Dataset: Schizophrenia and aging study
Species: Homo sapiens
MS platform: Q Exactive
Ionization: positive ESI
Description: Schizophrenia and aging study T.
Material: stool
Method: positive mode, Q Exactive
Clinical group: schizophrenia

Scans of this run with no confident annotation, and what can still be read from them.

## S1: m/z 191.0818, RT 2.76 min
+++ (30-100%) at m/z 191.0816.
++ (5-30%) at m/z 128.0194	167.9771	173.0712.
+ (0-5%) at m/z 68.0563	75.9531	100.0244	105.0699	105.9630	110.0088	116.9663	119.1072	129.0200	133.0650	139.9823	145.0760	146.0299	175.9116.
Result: Ion formula C10H11N2O2+; adduct and structure open. May be an in-source fragment.

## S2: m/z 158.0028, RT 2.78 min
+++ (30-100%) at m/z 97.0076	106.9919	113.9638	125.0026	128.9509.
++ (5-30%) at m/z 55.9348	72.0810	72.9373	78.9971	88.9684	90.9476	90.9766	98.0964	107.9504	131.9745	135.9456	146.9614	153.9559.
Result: Not annotated.

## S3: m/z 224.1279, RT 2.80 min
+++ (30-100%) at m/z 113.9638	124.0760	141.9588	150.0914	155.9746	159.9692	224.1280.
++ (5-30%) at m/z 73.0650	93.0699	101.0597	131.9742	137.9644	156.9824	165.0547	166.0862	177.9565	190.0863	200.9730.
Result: Ion formula C12H18NO3+; adduct and structure open. Some main peaks are unassigned, so the spectrum may be mixed.

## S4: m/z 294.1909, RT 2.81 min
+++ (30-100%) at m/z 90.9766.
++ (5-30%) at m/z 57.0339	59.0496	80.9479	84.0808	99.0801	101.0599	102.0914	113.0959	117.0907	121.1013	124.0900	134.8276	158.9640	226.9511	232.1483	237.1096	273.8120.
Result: Best ion formula, uncertain: C13H28NO6+. This spectrum alone may not be enough to confirm it. Some main peaks are unassigned, so the spectrum may be mixed.

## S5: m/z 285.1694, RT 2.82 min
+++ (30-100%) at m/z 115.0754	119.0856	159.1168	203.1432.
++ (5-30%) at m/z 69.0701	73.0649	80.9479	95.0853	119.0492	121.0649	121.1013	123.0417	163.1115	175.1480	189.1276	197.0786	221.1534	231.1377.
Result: C15H25O5+; most likely C15H24O5 as [M+H]+. No structure assigned.
Assigned peaks: 69.0701: C5H9+; 73.0649: C4H9O+; 95.0853: C7H11+ loss of C8H14O5; 115.0754: C6H11O2+ loss of C9H14O3; 119.0492: C8H7O+ loss of C7H18O4; 119.0856: C9H11+ loss of C6H14O5; 121.0649: C8H9O+ loss of C7H16O4; 121.1013: C9H13+ loss of C6H12O5; 159.1168: C12H15+ loss of C3H10O5; 163.1115: C11H15O+ loss of C4H10O4; 175.1480: C13H19+ loss of C2H6O5; 189.1276: C13H17O+ loss of C2H8O4; 203.1432: C14H19O+ loss of CH6O4; 221.1534: C14H21O2+ loss of CH2O2 + H2O; 231.1377: C15H19O2+ loss of 3 H2O

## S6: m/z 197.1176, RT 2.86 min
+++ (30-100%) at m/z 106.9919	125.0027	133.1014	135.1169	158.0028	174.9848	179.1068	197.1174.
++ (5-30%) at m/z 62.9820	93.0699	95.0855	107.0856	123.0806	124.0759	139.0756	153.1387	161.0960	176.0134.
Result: Ion formula C11H17O3+; adduct and structure open. Some main peaks are unassigned, so the spectrum may be mixed.

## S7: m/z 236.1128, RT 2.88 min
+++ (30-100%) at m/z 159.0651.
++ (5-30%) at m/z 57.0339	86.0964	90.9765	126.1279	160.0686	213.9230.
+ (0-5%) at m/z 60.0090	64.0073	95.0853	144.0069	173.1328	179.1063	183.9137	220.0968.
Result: [M+NH4]+ of C9H14O6, probably triacetin, CC(=O)OCC(COC(C)=O)OC(C)=O. This scan alone may not settle the call.
Candidates for C9H14O6 [M+NH4]+, with the chance of each: triacetin, CC(=O)OCC(COC(C)=O)OC(C)=O: 0.84; not listed: 0.16
Assigned peaks: 57.0339: C3H5O+ loss of C6H13NO5; 95.0853: C7H11+ loss of C2H7NO6; 159.0651: C7H11O4+ loss of C2H7NO2

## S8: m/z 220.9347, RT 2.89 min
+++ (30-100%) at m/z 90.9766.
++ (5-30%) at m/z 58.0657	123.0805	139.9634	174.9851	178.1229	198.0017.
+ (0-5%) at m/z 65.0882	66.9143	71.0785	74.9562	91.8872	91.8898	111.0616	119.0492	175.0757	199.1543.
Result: Likely inorganic or metal-containing ion. This scan alone may not settle the call.

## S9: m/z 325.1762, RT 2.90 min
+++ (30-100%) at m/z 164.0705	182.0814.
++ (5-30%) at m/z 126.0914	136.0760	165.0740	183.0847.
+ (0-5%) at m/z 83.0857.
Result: Best ion formula, uncertain: C16H25N2O5+. This ion alone may not settle the call.
Assigned peaks: 126.0914: C7H12NO+ loss of C9H13NO4; 136.0760: C8H10NO+ loss of C8H15NO4; 164.0705: C9H10NO2+ loss of C7H15NO3; 182.0814: C9H12NO3+ loss of C7H13NO2

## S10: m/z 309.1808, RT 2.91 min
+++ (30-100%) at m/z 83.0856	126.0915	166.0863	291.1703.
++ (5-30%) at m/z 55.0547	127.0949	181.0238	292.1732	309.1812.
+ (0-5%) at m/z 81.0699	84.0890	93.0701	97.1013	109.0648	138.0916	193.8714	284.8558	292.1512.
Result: Ion formula C16H25N2O4+; adduct and structure open. This scan alone may not settle the call.
Assigned peaks: 55.0547: C4H7+; 83.0856: C6H11+; 126.0915: C7H12NO+ loss of C9H13NO3; 166.0863: C9H12NO2+ loss of C7H13NO2; 181.0238: C7H5N2O4+ loss of C9H20; 291.1703: C16H23N2O3+ loss of H2O; 309.1812: C16H25N2O4+ (precursor)

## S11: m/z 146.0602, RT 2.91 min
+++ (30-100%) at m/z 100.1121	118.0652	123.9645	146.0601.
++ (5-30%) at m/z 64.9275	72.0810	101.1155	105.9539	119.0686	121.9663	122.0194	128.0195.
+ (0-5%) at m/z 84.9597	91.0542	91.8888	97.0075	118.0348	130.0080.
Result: Ion formula C9H8NO+; adduct and structure open. Some main peaks are unassigned, so the spectrum may be mixed.

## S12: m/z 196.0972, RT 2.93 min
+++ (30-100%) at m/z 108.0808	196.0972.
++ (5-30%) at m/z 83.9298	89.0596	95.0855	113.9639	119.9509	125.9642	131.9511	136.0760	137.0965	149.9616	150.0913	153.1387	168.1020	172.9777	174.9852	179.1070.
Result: Best ion formula, uncertain: C10H14NO3+.
Candidates for C10H13NO3 [M+H]+, with the chance of each: 3-(5-formyl-2,4-dimethyl-1H-pyrrol-3-yl)propanoic acid, Cc1[nH]c(C=O)c(C)c1CCC(=O)O: 0.13; not listed: 0.87
Assigned peaks: 89.0596: C4H9O2+ loss of C6H5NO; 95.0855: C7H11+ loss of C3H3NO3; 108.0808: C7H10N+ loss of C3H4O3; 136.0760: C8H10NO+ loss of C2H4O2; 137.0965: C9H13O+ loss of CHNO2; 150.0913: C9H12NO+ loss of CH2O2; 168.1020: C9H14NO2+ loss of CO; 196.0972: C10H14NO3+ (precursor)

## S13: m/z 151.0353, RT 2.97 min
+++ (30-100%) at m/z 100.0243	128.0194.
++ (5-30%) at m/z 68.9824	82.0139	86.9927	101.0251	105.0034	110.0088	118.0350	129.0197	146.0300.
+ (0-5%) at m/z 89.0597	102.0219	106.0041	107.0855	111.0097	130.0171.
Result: Probably not a sample metabolite as such: magnesium adduct ion, MgC5H7N2O2+.

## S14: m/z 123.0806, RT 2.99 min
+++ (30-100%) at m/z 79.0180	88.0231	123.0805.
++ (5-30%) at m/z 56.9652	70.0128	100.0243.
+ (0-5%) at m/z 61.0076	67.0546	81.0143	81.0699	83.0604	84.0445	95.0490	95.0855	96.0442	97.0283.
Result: C8H11O+; most likely C8H10O as [M+H]+. No structure assigned.

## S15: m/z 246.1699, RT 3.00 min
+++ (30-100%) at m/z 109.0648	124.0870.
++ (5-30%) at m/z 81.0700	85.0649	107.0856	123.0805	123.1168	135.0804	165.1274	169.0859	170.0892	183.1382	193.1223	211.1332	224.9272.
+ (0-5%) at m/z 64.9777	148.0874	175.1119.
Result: C12H24NO4+; most likely C12H20O4 as [M+NH4]+. No structure assigned.
Assigned peaks: 81.0700: C6H9+ loss of C6H15NO4; 85.0649: C5H9O+ loss of C7H15NO3; 107.0856: C8H11+ loss of C4H13NO4; 109.0648: C7H9O+ loss of C5H15NO3; 123.0805: C8H11O+ loss of C4H13NO3; 123.1168: C9H15+ loss of C3H9NO4; 135.0804: C9H11O+ loss of C3H13NO3; 165.1274: C11H17O+ loss of CH7NO3; 169.0859: C9H13O3+ loss of C3H11NO; 175.1119: C12H15O+ loss of H9NO3; 183.1382: C11H19O2+ loss of CH5NO2; 193.1223: C12H17O2+ loss of 2 H2O + NH3; 211.1332: C12H19O3+ loss of H2O + NH3

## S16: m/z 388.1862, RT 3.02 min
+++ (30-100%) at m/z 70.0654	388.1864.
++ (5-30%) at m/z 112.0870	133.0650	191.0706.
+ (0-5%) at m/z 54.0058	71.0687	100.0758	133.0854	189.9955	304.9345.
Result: Ranked ion formulas (unconfirmed): C20H26N3O5+ (score 0.86, explains 76%). Top candidate: [M+H]+ of C20H25N3O5. Under C20H26N3O5+: assigned ions: 191.0706 C11H11O3+, 133.0650 C9H9O+, 112.0870 C5H10N3+, 70.0654 C4H8N+.

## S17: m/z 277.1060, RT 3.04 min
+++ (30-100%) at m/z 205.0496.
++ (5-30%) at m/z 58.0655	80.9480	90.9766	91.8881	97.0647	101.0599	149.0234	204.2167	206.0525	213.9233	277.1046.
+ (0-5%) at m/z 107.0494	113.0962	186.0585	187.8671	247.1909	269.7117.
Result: C15H17O5+; most likely C15H16O5 as [M+H]+. No structure assigned.
Assigned peaks: 97.0647: C6H9O+ loss of C9H8O4; 101.0599: C5H9O2+ loss of C10H8O3; 107.0494: C7H7O+ loss of C8H10O4; 113.0962: C7H13O+ loss of C8H4O4; 149.0234: C8H5O3+ loss of C7H12O2; 205.0496: C11H9O4+ loss of C4H8O; 277.1046: C15H17O5+ (precursor)

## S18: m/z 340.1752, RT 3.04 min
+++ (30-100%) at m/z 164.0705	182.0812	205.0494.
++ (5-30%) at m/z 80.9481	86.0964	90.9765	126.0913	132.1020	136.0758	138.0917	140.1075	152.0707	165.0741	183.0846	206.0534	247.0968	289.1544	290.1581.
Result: Ranked ion formulas (unconfirmed): C17H26NO6+ (score 0.21, explains 53%). By mass alone: 152.0707 C8H10NO2+, 140.1075 C8H14NO+, 138.0917 C8H12NO+, 136.0758 C8H10NO+, 132.1020 C6H14NO2+, 126.0913 C7H12NO+, 86.0964 C5H12N+. Possible markers: 136.0758 (tyrosine immonium), 86.0964 (leucine or isoleucine immonium).

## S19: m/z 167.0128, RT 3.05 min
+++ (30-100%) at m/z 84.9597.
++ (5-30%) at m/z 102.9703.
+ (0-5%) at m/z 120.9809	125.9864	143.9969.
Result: Likely inorganic or metal-containing ion.

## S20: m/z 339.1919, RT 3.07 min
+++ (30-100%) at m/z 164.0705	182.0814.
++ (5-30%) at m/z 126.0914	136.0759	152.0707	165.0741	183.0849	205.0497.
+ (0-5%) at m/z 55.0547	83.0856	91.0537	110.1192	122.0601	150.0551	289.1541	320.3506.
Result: Ranked ion formulas (unconfirmed): C17H27N2O5+ (score 0.13, explains 68%). By mass alone: 152.0707 C8H10NO2+, 136.0759 C8H10NO+, 126.0914 C7H12NO+.

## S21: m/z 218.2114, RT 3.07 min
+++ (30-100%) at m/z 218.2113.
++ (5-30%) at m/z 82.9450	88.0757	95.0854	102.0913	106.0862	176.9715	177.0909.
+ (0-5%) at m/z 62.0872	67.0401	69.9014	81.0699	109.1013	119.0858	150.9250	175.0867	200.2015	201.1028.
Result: Ion formula C12H28NO2+; adduct and structure open.

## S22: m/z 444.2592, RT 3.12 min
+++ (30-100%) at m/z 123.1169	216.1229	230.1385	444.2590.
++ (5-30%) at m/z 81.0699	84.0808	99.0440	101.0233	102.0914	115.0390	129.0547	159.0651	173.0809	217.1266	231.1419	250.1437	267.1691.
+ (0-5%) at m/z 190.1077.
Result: Best ion formula, uncertain: C22H38NO8+.
Candidates for C22H37NO8 [M+H]+, with the chance of each: CCOC(=O)CCC(=O)OCCN1C(C)(C)CC(OC(=O)CCC(=O)OC)CC1(C)C (in silico): 0.12; not listed: 0.88
Assigned peaks: 81.0699: C6H9+; 84.0808: C5H10N+; 99.0440: C5H7O2+; 101.0233: C4H5O3+; 102.0914: C5H12NO+; 115.0390: C5H7O3+; 123.1169: C9H15+; 129.0547: C6H9O3+; 159.0651: C7H11O4+; 173.0809: C8H13O4+; 190.1077: C8H16NO4+; 216.1229: C10H18NO4+; 230.1385: C11H20NO4+; 250.1437: C14H20NO3+ loss of C8H18O5; 444.2590: C22H38NO8+ (precursor)

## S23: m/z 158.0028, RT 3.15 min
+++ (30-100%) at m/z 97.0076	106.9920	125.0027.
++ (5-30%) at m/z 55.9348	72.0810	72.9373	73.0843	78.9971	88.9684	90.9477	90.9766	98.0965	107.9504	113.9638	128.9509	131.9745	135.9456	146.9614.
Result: Unknown.

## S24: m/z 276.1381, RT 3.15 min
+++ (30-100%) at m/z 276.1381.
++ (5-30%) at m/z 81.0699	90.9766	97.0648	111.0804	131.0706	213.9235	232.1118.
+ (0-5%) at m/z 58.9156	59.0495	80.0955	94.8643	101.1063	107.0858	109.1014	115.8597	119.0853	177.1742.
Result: Best ion formula, uncertain: C19H18NO+.

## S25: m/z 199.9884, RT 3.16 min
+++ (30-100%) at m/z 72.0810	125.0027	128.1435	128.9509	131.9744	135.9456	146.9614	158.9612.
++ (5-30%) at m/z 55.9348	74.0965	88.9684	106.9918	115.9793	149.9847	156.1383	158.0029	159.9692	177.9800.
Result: Likely inorganic or metal-containing ion.
